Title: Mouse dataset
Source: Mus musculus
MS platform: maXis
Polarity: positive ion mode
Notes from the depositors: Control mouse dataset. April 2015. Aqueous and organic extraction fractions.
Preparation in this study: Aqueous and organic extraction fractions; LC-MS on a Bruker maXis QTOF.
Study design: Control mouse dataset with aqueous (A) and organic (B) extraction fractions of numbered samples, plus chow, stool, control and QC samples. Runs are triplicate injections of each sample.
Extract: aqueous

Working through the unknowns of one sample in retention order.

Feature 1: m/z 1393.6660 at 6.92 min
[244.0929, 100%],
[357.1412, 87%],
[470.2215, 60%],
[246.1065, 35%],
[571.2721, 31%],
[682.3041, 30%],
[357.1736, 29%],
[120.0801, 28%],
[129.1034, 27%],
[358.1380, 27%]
No formula scored well. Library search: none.

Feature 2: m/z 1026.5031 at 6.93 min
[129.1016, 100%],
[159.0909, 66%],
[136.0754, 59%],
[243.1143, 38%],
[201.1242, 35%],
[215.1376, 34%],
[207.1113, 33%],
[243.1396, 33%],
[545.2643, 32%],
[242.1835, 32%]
By mass alone: 159.0909 C10H11N2+. Commonly read as 159.0909 (tryptophan immonium), though other structures fit. No formula scored well. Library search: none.

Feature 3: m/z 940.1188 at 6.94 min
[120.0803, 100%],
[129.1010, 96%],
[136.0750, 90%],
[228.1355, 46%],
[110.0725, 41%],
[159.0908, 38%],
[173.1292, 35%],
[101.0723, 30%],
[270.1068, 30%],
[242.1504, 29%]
No formula scored well. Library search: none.

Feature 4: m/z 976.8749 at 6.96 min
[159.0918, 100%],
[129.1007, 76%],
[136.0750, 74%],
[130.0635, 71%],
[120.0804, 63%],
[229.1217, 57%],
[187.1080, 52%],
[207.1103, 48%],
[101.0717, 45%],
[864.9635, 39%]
By mass alone: 101.0717 C4H9N2O+. No formula scored well. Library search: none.

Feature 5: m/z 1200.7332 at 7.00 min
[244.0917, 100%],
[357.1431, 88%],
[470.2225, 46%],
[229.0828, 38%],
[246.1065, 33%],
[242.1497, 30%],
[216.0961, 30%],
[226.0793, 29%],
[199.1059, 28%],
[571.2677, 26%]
No formula scored well. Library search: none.

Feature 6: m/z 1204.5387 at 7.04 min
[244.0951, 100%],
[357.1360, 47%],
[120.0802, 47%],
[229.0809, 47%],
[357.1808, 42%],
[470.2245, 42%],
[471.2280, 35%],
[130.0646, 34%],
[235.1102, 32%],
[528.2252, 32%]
By mass alone: 130.0646 C9H8N+. Commonly read as 130.0646 (indole methylene), though other structures fit. No formula scored well. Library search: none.

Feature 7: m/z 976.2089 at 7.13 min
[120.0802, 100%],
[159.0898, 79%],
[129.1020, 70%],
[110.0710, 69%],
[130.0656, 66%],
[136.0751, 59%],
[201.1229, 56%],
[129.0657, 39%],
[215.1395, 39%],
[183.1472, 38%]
By mass alone: 130.0656 C9H8N+. Commonly read as 130.0656 (indole methylene), though other structures fit. No formula scored well. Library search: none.

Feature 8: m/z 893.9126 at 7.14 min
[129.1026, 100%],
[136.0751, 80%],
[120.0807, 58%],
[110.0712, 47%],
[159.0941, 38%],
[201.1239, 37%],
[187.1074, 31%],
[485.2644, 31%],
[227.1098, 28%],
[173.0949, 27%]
No formula scored well. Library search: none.
